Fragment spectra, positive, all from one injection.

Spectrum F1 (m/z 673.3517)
244.130/1
266.111/2
334.173/2
349.170/1
402.233/4
417.209/1
430.230/1
448.241/2
462.231/7
463.229/1
499.284/1
527.287/1 "C24H44N2NaO9+ (C7H6N4 lost)"
545.293/20
546.294/5
547.294/1
560.233/1
628.329/11 "C30H47N5NaO8+ (CH3NO lost)"
629.333/4
630.337/1
656.325/7 "C31H47N5NaO9+ (NH3 lost)"
657.328/2
673.352/100 "C31H50N6NaO9+ precursor"
Best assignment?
C31H50N6NaO9+; most likely C31H50N6O9 as [M+Na]+. No structure assigned. (p = 0.78). Observed at 6.9 min.

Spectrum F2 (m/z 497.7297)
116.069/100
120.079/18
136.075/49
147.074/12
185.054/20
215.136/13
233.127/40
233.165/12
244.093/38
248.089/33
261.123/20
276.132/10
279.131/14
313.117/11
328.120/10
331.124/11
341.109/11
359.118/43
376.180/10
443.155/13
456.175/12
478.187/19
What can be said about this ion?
Fragments with one fitting formula: 147.074 C5H11N2O3+, 136.075 C8H10NO+, 116.069 C5H10NO2+. Possible markers: 136.075 (tyrosine immonium). Observed at 6.6 min.

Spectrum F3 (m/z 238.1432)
109.062/6
119.086/4
120.081/9 "C8H10N+ (C5H10O3 lost)"
136.075/3
136.111/22 "C9H14N+ (C4H6O3 lost)"
137.097/3
148.072/6
150.088/4
150.129/4
178.122/100 "C11H16NO+ (C2H4O2 lost)"
179.124/12
238.144/13 "C13H20NO3+ precursor"
Best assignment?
C13H20NO3+; most likely C13H19NO3 as [M+H]+. No structure assigned. A better scan would help confirm this. (p = 0.82). Observed at 7.2 min.

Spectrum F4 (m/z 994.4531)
229.151/12
233.128/32 "C13H17N2O2+"
244.091/8
244.128/11
261.122/75 "C14H17N2O3+"
262.122/15
279.133/8
359.118/29
376.186/100
377.188/19
478.197/11
489.271/14
506.186/36
591.277/19
592.283/13
601.259/7
602.270/8
619.273/48
620.281/14
621.277/7
879.390/13
994.456/23
What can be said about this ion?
Tentative composition C47H64N9O15+. (p = 0.61). Observed at 6.7 min.

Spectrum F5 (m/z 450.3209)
107.083/23
119.083/25
133.101/21 "C10H13+"
135.116/34 "C10H15+"
147.115/36 "C11H15+"
149.131/19 "C11H17+"
158.080/33 "C7H12NO3+"
159.114/32
161.131/51 "C12H17+"
175.148/45 "C13H19+"
177.127/31 "C12H17O+"
201.164/66
203.140/20
211.147/32 "C16H19+"
215.177/37 "C16H23+"
229.193/20 "C17H25+"
238.141/22 "C13H20NO3+"
321.256/65 "C24H33+ (C2H11NO5 lost)"
339.266/100 "C24H35O+ (C2H9NO4 lost)"
340.270/35
414.299/74 "C26H40NO3+ (2 H2O lost)"
415.303/28
Best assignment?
Tentatively Glycoursodeoxycholic acid, CC(CCC(=O)NCC(=O)O)C1CCC2C3C(O)CC4CC(O)CCC4(C)C3CCC12C (C26H43NO5, [M+H]+). Likely class: Steroids and steroid derivatives. (p = 0.53). Observed at 7.4 min.
Structure candidates for C26H43NO5 [M+H]+, most likely first: Glycoursodeoxycholic acid, CC(CCC(=O)NCC(=O)O)C1CCC2C3C(O)CC4CC(O)CCC4(C)C3CCC12C (0.53); glycodeoxycholic acid, CC(CCC(=O)NCC(=O)O)C1CCC2C3CCC4CC(O)CCC4(C)C3CC(O)C12C (0.03); none of these (0.44)

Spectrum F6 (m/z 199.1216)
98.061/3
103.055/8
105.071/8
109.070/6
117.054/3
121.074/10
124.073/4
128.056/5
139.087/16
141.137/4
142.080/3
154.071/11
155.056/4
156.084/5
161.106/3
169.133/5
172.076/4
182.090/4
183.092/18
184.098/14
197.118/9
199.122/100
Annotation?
C13H15N2+; most likely C13H14N2 as [M+H]+. No structure assigned. Observed at 7.2 min.

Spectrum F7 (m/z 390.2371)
105.068/3
120.079/14 "C8H10N+"
130.064/5 "C9H8N+"
132.079/34 "C9H10N+"
133.084/4
136.074/8 "C8H10NO+"
188.142/100 "C13H18N+"
189.144/10
197.127/10 "C10H17N2O2+ (C11H15NO2 lost)"
203.101/10 "C8H15N2O4+ (C13H17N lost)"
231.148/17 "C14H19N2O+ (C7H13NO3 lost)"
245.163/16 "C15H21N2O+ (C6H11NO3 lost)"
246.168/3
273.158/6 "C16H21N2O2+ (C5H11NO2 lost)"
277.153/42 "C15H21N2O3+ (C6H11NO lost)"
278.154/5
Which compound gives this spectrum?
Tentative composition C21H32N3O4+. (p = 0.78). Observed at 6.9 min.

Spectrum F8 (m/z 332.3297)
120.079/7 "C8H10N+"
188.143/5
234.147/16
240.267/100 "C16H34N+ (C7H8 lost)"
241.271/14
332.328/69 "C23H42N+ precursor"
Annotation?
Tentatively Benzyl-dimethyl-tetradecylammonium, CCCCCCCCCCCCCC[N+](C)(C)Cc1ccccc1 or a related isomer (C23H42N, [M]+). Likely class: Benzene and substituted derivatives. (p = 0.58). Observed at 7.6 min.
Structure candidates for C23H42N [M]+, most likely first: Benzyl-dimethyl-tetradecylammonium, CCCCCCCCCCCCCC[N+](C)(C)Cc1ccccc1 (0.58); benzyl-dodecyl-diethylazanium, CCCCCCCCCCCC[N+](CC)(CC)Cc1ccccc1 (0.04); none of these (0.38)

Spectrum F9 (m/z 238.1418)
109.062/7
119.085/4 "C9H11+ (C4H9NO3 lost)"
120.079/18 "C8H10N+ (C5H10O3 lost)"
121.082/4
136.110/19 "C9H14N+ (C4H6O3 lost)"
137.096/5 "C9H13O+ (C4H7NO2 lost)"
148.075/16 "C9H10NO+ (C4H10O2 lost)"
178.121/100 "C11H16NO+ (C2H4O2 lost)"
179.125/13
238.143/14 "C13H20NO3+ precursor"
Which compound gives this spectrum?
C13H20NO3+; most likely C13H19NO3 as [M+H]+. No structure assigned. (p = 0.83). Observed at 7.2 min.

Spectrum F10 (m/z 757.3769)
199.107/24 "C9H15N2O3+"
200.110/4
227.101/56
228.104/7
229.117/12
229.151/6
244.130/4 "C15H18NO2+"
245.121/4 "C9H17N4O4+"
247.127/10
267.133/49
268.136/6
326.168/5 "C15H24N3O5+"
344.180/100 "C15H26N3O6+"
345.184/22
346.186/3
414.203/7
What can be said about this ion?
Tentative composition C37H53N6O11+. (p = 0.78). Observed at 6.8 min.

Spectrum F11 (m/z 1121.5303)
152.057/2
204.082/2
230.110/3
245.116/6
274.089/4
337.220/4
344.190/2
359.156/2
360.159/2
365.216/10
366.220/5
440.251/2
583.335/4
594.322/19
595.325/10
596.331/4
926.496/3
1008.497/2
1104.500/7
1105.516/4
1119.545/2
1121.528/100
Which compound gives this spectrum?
Losses from the precursor: NH3 to 1104.500. Observed at 6.6 min.

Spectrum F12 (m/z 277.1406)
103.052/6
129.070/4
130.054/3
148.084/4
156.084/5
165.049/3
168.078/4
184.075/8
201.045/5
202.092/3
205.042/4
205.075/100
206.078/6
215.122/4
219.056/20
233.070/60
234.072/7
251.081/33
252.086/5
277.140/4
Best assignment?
Tentative composition C14H22NaO4+. Another ion of the same compound would help confirm this. Much of the strong signal is not assigned to this ion. Observed at 7.2 min.

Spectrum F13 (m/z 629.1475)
97.027/31
120.078/9
133.085/9 "C6H13O3+"
152.056/100 "C5H6N5O+"
153.055/8
155.080/9 "C7H11N2O2+"
177.108/15
181.047/8
183.149/29
197.124/15
211.143/22
215.136/14
229.151/15
230.114/7
231.120/10
244.130/10
273.133/25
301.127/18
309.038/15
326.212/9
398.185/9
478.093/16
Best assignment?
Tentative composition C20H26N10O12P+. A better scan would help confirm this. (p = 0.73). Observed at 6.7 min.
Structure candidates for C20H25N10O12P [M+H]+, most likely first: Nc1nc2c(ncn2C2OC(COP(=O)(O)OC3C(CO)OC(n4cnc5c(=O)[nH]c(N)nc54)C3O)C(O)C2O)c(=O)[nH]1 (0.13); Nc1nc2c(ncn2C2OC(COP(=O)(O)OC3C(O)C(CO)OC3n3cnc4c(=O)[nH]c(N)nc43)C(O)C2O)c(=O)[nH]1 (0.09); Nc1nc2c(ncn2C2OC(COP(=O)(O)OCC3OC(n4cnc5c(=O)[nH]c(N)nc54)C(O)C3O)C(O)C2O)c(=O)[nH]1 (0.08); none of these (0.70)

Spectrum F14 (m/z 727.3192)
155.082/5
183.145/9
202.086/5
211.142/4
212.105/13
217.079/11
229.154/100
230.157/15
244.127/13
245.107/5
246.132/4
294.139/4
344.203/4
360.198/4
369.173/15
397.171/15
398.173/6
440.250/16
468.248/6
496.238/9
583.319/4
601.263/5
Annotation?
Ranked ion formulas (unconfirmed): C39H48N2NaO10+, score 0.09. Observed at 7.4 min.

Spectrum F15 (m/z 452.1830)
120.079/4 "C8H10N+"
136.074/5 "C8H10NO+"
138.051/4
147.081/3
155.085/3
165.098/4
196.038/7
197.129/3
223.092/3
231.110/4
237.125/4
242.044/8
244.132/3
251.136/16
321.083/4
339.098/100
340.098/8
341.097/4
452.181/41 "C19H31N3NaO6S+ precursor"
What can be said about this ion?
C19H31N3NaO6S+; most likely C19H31N3O6S as [M+Na]+. No structure assigned. Likely class: Carboxylic acids and derivatives. A better scan would help confirm this. (p = 0.87). Observed at 6.3 min.

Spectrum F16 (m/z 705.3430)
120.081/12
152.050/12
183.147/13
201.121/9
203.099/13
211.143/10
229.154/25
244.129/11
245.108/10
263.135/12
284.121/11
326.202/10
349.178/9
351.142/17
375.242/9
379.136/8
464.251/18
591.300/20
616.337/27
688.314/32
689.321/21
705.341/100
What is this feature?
Losses from the precursor: NH3 to 688.314. Fragments with one fitting formula: 120.081 C8H10N+. Possible markers: 120.081 (phenylalanine immonium). Observed at 6.9 min.

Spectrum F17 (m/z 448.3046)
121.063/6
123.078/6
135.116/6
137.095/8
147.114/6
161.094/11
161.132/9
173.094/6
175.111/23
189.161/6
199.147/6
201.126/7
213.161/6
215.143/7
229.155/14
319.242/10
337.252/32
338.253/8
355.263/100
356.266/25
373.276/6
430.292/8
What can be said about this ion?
Composition C26H42NO5+; not identified further. Observed at 7.7 min.

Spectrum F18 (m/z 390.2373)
105.069/4
120.079/15 "C8H10N+"
130.064/4
132.079/36 "C9H10N+"
133.083/4
188.142/100 "C13H18N+"
189.146/12
231.150/18
245.163/16 "C15H21N2O+ (C6H11NO3 lost)"
246.168/4
273.158/7 "C16H21N2O2+ (C5H11NO2 lost)"
277.153/45 "C15H21N2O3+ (C6H11NO lost)"
278.155/7
What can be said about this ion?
Tentative composition C21H32N3O4+. (p = 0.78). Observed at 6.6 min.

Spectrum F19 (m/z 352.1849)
103.054/6 "C8H7+"
112.038/13 "C5H6NO2+"
123.053/7
139.048/15
140.030/14
160.073/8
162.095/7
165.063/8
172.082/8
179.083/9 "C14H11+ (C3H15N3O5 lost)"
179.116/40 "C10H15N2O+ (C7H11NO4 lost)"
180.121/6
185.081/10
187.143/7 "C9H19N2O2+ (C8H7NO3 lost)"
193.096/100 "C10H13N2O2+ (C7H13NO3 lost)"
194.097/15
195.116/7 "C15H15+ (C2H11N3O5 lost)"
207.112/52 "C11H15N2O2+ (C6H11NO3 lost)"
208.116/7
235.106/16 "C12H15N2O3+ (C5H11NO2 lost)"
260.126/6 "C15H18NO3+ (C2H8N2O2 lost)"
328.176/6
Best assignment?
Tentative composition C17H26N3O5+. A better scan would help confirm this. (p = 0.78). Observed at 7.4 min.

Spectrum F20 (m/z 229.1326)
130.064/4 "C9H8N+ (C5H9NO lost)"
132.079/5 "C9H10N+ (C5H7NO lost)"
136.062/7
137.070/6 "C7H9N2O+ (C7H8 lost)"
159.090/21 "C10H11N2+ (C4H6O lost)"
171.090/4
173.104/3
185.106/7 "C12H13N2+ (C2H4O lost)"
186.112/4
199.084/3
213.101/17 "C13H13N2O+ (CH4 lost)"
214.109/100 "C13H14N2O+•"
215.112/16
229.133/60 "C14H17N2O+ precursor"
Annotation?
Likely Aureusimine B, CC(C)c1ncc(Cc2ccccc2)[nH]c1=O (C14H16N2O, [M+H]+). Likely class: Diazines. (p = 0.72). Observed at 6.8 min.
Structure candidates for C14H16N2O [M+H]+, most likely first: Aureusimine B, CC(C)c1ncc(Cc2ccccc2)[nH]c1=O (0.72); none of these (0.28)

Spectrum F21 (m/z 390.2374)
120.079/13 "C8H10N+"
130.062/3
131.073/3
132.079/28 "C9H10N+"
174.126/3
188.142/100 "C13H18N+"
189.145/13
231.148/15 "C14H19N2O+ (C7H13NO3 lost)"
245.163/18 "C15H21N2O+ (C6H11NO3 lost)"
246.170/3
273.159/8 "C16H21N2O2+ (C5H11NO2 lost)"
277.154/41 "C15H21N2O3+ (C6H11NO lost)"
278.156/8
390.238/3 "C21H32N3O4+ precursor"
Which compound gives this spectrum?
Tentative composition C21H32N3O4+. (p = 0.78). Observed at 6.5 min.

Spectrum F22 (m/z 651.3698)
130.050/3
147.075/21 "C5H11N2O3+"
184.103/5
212.102/23
227.102/12
229.154/43 "C11H21N2O3+"
230.158/5
244.128/100 "C10H18N3O4+"
245.131/14
284.123/3
309.179/23
310.185/6
343.199/6 "C20H27N2O3+"
440.246/7 "C20H34N5O6+"
What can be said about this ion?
C31H51N6O9+; most likely C31H50N6O9 as [M+H]+. No structure assigned. (p = 0.89). Observed at 6.8 min.

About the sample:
Instrument: maXis
Study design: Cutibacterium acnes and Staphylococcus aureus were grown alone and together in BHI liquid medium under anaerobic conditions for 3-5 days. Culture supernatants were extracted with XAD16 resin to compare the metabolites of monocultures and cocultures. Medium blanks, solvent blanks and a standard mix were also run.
Medium: BHI liquid medium
Run type: medium control
Method: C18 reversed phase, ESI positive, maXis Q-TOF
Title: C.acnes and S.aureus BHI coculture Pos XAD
